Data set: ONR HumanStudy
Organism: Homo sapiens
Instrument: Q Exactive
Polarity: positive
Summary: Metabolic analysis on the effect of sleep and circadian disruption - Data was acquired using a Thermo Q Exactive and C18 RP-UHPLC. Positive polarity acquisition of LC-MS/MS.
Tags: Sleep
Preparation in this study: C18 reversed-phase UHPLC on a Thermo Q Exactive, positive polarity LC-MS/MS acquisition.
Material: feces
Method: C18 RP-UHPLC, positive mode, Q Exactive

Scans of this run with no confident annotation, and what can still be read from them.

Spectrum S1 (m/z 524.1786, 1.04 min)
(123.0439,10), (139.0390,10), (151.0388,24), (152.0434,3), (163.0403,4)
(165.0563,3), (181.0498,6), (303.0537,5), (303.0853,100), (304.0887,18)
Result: Ion C24H30NO12+, likely [M+NH4]+ of C24H26O12; structure open. (p = 0.90).
Fragment ions: 303.0853 C16H15O6+; 303.0537 C8H15O12+; 181.0498 C9H9O4+; 151.0388 C8H7O3+; 139.0390 C7H7O3+; 123.0439 C7H7O2+

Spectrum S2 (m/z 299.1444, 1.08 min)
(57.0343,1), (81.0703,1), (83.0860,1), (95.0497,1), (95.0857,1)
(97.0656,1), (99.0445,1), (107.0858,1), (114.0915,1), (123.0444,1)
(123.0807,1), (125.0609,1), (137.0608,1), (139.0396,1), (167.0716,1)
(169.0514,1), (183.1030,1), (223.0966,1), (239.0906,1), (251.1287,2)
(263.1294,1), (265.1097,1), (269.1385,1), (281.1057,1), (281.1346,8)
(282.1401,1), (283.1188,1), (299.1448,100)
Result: Mass differences fit H2O to 281.1346. Low-mass fragments fit 125.0609 C7H9O2+, 107.0858 C8H11+, 97.0656 C6H9O+, 95.0857 C7H11+, 83.0860 C6H11+, 81.0703 C6H9+, 57.0343 C3H5O+. Ranked ion formulas (unconfirmed): C10H23N2O8+ (63% of fragment height). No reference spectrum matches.

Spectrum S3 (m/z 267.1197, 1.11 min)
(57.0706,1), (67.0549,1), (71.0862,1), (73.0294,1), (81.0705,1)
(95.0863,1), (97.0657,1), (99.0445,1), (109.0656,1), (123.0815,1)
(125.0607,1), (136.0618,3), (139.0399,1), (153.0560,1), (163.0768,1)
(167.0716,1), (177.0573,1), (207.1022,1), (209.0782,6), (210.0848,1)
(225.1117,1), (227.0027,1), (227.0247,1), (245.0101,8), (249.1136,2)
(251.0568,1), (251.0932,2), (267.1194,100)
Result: Tentative composition C12H20NaO5+. A better scan would help confirm this.

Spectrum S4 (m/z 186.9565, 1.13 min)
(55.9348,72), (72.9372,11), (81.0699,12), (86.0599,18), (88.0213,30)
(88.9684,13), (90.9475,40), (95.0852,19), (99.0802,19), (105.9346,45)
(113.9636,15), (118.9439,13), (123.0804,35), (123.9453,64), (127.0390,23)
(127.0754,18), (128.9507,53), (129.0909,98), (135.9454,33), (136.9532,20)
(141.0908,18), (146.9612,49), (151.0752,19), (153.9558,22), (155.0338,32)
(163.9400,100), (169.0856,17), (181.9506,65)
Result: Reads as inorganic or metal-containing ion. (p = 0.80)

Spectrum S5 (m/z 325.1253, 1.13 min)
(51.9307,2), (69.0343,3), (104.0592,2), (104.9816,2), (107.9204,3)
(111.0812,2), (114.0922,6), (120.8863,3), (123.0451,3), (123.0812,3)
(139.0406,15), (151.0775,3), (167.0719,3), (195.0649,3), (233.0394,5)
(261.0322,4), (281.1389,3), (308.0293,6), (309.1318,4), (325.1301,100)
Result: Low-mass fragments fit 123.0451 C7H7O2+, 114.0922 C6H12NO+. No formula scored well. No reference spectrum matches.

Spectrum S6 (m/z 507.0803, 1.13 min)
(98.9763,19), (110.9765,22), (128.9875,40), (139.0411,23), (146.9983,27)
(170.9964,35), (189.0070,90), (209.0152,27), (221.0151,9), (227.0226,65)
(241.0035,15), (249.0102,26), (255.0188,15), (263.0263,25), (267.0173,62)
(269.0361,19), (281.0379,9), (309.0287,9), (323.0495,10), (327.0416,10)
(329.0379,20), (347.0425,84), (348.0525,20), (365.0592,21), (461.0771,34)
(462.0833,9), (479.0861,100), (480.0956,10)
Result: Reads as metal adduct ion. (p = 0.75)

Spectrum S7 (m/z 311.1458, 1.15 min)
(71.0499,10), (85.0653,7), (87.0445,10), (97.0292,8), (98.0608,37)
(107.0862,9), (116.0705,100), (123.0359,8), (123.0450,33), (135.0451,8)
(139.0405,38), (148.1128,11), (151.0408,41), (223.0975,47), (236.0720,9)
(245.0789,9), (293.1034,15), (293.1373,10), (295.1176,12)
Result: Low-mass fragments fit 148.1128 C10H14N+, 123.0450 C7H7O2+, 116.0705 C5H10NO2+, 107.0862 C8H11+, 98.0608 C5H8NO+, 97.0292 C5H5O2+, 87.0445 C4H7O2+. No formula scored well. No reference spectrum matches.

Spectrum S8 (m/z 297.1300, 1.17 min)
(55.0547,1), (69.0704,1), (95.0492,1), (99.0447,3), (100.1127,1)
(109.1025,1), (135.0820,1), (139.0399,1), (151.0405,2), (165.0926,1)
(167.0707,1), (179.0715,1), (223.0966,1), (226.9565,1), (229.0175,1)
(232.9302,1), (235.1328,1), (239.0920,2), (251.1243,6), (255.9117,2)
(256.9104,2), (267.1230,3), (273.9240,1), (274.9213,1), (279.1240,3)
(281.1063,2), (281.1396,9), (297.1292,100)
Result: Mass differences fit CH2O2 to 251.1243. Low-mass fragments fit 109.1025 C8H13+, 100.1127 C6H14N+, 69.0704 C5H9+, 55.0547 C4H7+. No formula scored well. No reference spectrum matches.

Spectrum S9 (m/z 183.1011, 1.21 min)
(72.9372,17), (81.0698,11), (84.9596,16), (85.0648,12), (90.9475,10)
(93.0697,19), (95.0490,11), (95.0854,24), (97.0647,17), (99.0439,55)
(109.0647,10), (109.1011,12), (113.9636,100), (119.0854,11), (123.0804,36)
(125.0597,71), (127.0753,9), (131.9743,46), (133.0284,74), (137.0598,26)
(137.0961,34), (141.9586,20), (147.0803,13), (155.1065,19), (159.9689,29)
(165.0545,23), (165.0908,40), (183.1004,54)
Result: Ion C10H15O3+, likely [M+H]+ of C10H14O3; structure open. (p = 0.82).
Fragment ions: 183.1004 precursor; 165.0908 C10H13O2+ loss of H2O; 155.1065 C9H15O2+ loss of CO; 147.0803 C10H11O+ loss of 2 H2O; 137.0961 C9H13O+ loss of CH2O2; 137.0598 C8H9O2+ loss of C2H6O; 127.0753 C7H11O2+ loss of C3H4O; 125.0597 C7H9O2+ loss of C3H6O; 119.0854 C9H11+ loss of CH2O2 + H2O; 109.1011 C8H13+ loss of C2H2O3; 109.0647 C7H9O+ loss of C3H6O2; 99.0439 C5H7O2+ loss of C5H8O; 97.0647 C6H9O+ loss of C4H6O2; 95.0854 C7H11+ loss of C3H4O3; 95.0490 C6H7O+ loss of C4H8O2; 93.0697 C7H9+ loss of C3H6O3; 85.0648 C5H9O+ loss of C5H6O2; 81.0698 C6H9+

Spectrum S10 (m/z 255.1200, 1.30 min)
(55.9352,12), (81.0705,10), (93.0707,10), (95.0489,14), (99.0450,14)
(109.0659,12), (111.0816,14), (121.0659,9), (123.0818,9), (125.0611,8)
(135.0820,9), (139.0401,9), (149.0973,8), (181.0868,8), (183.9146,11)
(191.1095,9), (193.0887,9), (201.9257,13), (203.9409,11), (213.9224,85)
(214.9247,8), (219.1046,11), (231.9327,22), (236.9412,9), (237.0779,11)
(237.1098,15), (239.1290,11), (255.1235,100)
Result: Mass differences fit H2O to 237.1098. Low-mass fragments fit 111.0816 C7H11O+, 99.0450 C5H7O2+, 93.0707 C7H9+, 81.0705 C6H9+. No formula scored well. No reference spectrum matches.

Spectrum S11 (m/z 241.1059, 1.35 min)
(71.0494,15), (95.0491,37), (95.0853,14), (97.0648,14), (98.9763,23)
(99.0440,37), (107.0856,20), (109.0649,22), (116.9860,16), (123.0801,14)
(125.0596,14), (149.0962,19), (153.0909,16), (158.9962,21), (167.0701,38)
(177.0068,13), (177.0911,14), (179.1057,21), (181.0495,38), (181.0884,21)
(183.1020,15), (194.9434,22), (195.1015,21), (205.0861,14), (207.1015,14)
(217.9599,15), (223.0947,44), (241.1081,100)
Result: Ion C12H17O5+, likely [M+H]+ of C12H16O5; structure open. (p = 0.85).
Ranked candidates for C12H16O5 [M+H]+: CMPF, CCCc1oc(CCC(=O)O)c(C(=O)O)c1C: 0.30; 9,10-Dihydro-3-epi-radicinol, CCCc1cc2c(c(=O)o1)C(O)C(O)C(C)O2: 0.04; not listed: 0.66
Fragment ions: 241.1081 precursor; 223.0947 C12H15O4+ loss of H2O; 205.0861 C12H13O3+ loss of 2 H2O; 195.1015 C11H15O3+ loss of CH2O2; 183.1020 C10H15O3+ loss of C2H2O2; 181.0495 C9H9O4+ loss of C3H8O; 179.1057 C11H15O2+ loss of CH2O3; 177.0911 C11H13O2+ loss of CH2O2 + H2O; 167.0701 C9H11O3+ loss of C3H6O2; 153.0909 C9H13O2+ loss of C3H4O3; 125.0596 C7H9O2+; 109.0649 C7H9O+; 107.0856 C8H11+; 99.0440 C5H7O2+; 97.0648 C6H9O+; 95.0853 C7H11+; 95.0491 C6H7O+; 71.0494 C4H7O+

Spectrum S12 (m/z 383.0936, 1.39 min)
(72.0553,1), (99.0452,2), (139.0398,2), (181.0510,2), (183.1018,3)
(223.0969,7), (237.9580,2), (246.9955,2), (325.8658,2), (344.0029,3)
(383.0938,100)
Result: Ion C15H20NaO10+, likely [M+Na]+ of C15H20O10; structure open. Another ion of the same compound would help confirm this. (p = 0.87).
Fragment ions: 383.0938 precursor; 223.0969 C12H15O4+; 183.1018 C10H15O3+; 181.0510 C9H9O4+; 139.0398 C7H7O3+; 99.0452 C5H7O2+

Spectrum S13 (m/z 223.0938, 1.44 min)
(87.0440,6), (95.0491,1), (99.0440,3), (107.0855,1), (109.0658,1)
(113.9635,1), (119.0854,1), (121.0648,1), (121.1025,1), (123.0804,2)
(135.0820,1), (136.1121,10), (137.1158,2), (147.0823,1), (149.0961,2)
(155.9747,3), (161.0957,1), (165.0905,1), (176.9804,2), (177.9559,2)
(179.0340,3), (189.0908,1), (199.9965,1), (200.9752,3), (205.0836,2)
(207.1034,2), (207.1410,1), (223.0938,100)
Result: Ion C10H16NaO4+, likely [M+Na]+ of C10H16O4; structure open.

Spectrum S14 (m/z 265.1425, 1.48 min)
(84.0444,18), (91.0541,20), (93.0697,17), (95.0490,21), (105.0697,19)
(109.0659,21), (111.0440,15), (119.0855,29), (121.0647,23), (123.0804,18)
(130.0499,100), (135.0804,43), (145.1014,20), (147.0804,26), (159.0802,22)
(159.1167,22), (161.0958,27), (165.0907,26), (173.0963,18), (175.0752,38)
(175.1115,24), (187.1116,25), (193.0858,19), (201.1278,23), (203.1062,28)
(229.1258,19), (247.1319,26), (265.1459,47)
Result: Ion C15H21O4+, likely [M+H]+ of C15H20O4; structure open. (p = 0.76).
Fragment ions: 265.1459 precursor; 247.1319 C15H19O3+ loss of H2O; 203.1062 C13H15O2+ loss of C2H6O2; 201.1278 C14H17O+ loss of CH2O2 + H2O; 193.0858 C11H13O3+ loss of C4H8O; 187.1116 C13H15O+ loss of C2H6O3; 175.1115 C12H15O+ loss of C3H6O3; 175.0752 C11H11O2+ loss of C4H10O2; 173.0963 C12H13O+ loss of C3H8O3; 165.0907 C10H13O2+; 161.0958 C11H13O+; 159.1167 C12H15+; 159.0802 C11H11O+; 147.0804 C10H11O+; 145.1014 C11H13+; 121.0647 C8H9O+; 119.0855 C9H11+; 111.0440 C6H7O2+; 109.0659 C7H9O+; 105.0697 C8H9+; 95.0490 C6H7O+; 93.0697 C7H9+; 91.0541 C7H7+

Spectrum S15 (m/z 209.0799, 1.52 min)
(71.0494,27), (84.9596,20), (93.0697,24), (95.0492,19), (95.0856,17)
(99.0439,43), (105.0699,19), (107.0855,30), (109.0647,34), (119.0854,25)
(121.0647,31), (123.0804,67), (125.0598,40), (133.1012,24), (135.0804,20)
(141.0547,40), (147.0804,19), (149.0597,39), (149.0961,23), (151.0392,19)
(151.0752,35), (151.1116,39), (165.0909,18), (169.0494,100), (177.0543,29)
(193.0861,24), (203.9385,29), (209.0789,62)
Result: Composition C11H13O4+; not identified further. A better scan would help confirm this. (p = 0.98).
Ranked candidates for C11H14O5 [M+H-H2O]+: Genipin, COC(=O)C1=COC(O)C2C(CO)=CCC12: 0.15; Verbenalol, COC(=O)C1=COC(O)C2C(C)CC(=O)C12: 0.03; not listed: 0.82
Fragment ions: 209.0789 precursor; 177.0543 C10H9O3+ loss of CH4O; 169.0494 C8H9O4+ loss of C3H4; 165.0909 C10H13O2+ loss of CO2; 151.0752 C9H11O2+ loss of C2H2O2; 151.0392 C8H7O3+ loss of C3H6O; 149.0597 C9H9O2+ loss of C2H4O2; 147.0804 C10H11O+ loss of CH2O3; 141.0547 C7H9O3+ loss of C4H4O; 125.0598 C7H9O2+ loss of C4H4O2; 121.0647 C8H9O+ loss of C3H4O3; 119.0854 C9H11+ loss of C2H2O4; 109.0647 C7H9O+; 107.0855 C8H11+; 105.0699 C8H9+; 99.0439 C5H7O2+; 95.0856 C7H11+; 95.0492 C6H7O+; 93.0697 C7H9+; 71.0494 C4H7O+

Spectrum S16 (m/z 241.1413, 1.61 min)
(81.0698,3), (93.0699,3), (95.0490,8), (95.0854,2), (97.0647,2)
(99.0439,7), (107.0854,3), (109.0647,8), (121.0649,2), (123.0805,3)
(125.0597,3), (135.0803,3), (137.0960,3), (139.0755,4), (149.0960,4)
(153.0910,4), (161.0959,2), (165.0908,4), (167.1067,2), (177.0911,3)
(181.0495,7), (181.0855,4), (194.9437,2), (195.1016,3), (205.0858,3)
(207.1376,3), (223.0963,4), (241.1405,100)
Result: Low-mass fragments fit 107.0854 C8H11+, 95.0854 C7H11+, 93.0699 C7H9+, 81.0698 C6H9+. No formula scored well. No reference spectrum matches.

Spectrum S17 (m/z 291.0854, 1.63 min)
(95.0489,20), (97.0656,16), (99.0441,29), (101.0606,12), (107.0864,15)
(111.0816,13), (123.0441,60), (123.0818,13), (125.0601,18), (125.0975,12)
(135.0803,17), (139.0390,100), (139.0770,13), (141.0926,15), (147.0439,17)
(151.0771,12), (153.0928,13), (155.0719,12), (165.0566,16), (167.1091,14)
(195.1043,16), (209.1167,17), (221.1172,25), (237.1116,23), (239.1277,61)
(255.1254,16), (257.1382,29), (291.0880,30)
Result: Tentative composition C15H15O6+. (p = 0.86).
Ranked candidates for C15H14O6 [M+H]+: epicatechin, Oc1cc(O)c2c(c1)OC(c1ccc(O)c(O)c1)C(O)C2: 0.26; Robinetinidol, Oc1ccc2c(c1)OC(c1cc(O)c(O)c(O)c1)C(O)C2: 0.07; 3-(4-hydroxyphenyl)-2,4-dihydrochromene-2,3,5,7-tetrol, Oc1ccc(C2(O)Cc3c(O)cc(O)cc3OC2O)cc1: 0.04; not listed: 0.63
Fragment ions: 291.0880 precursor; 147.0439 C9H7O2+; 139.0390 C7H7O3+; 125.0601 C7H9O2+; 123.0441 C7H7O2+; 111.0816 C7H11O+; 107.0864 C8H11+; 101.0606 C5H9O2+; 99.0441 C5H7O2+; 97.0656 C6H9O+; 95.0489 C6H7O+

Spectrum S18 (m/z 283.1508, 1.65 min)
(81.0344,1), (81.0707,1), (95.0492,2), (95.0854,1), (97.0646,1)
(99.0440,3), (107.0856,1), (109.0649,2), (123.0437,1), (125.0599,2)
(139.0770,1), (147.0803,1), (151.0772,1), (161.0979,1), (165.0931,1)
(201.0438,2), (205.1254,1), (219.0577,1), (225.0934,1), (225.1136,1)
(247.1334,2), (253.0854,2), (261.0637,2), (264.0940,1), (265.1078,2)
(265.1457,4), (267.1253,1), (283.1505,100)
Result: Low-mass fragments fit 107.0856 C8H11+, 95.0854 C7H11+, 81.0707 C6H9+, 81.0344 C5H5O+. No formula scored well. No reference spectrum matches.

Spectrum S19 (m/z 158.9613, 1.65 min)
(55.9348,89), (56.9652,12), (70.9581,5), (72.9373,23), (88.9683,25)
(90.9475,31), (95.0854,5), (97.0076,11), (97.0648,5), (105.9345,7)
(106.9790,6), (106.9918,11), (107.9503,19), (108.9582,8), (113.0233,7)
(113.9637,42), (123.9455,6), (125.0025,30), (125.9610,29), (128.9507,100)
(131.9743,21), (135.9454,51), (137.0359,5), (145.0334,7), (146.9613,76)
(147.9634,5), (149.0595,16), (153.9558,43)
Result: Reads as inorganic or metal-containing ion. (p = 0.80)
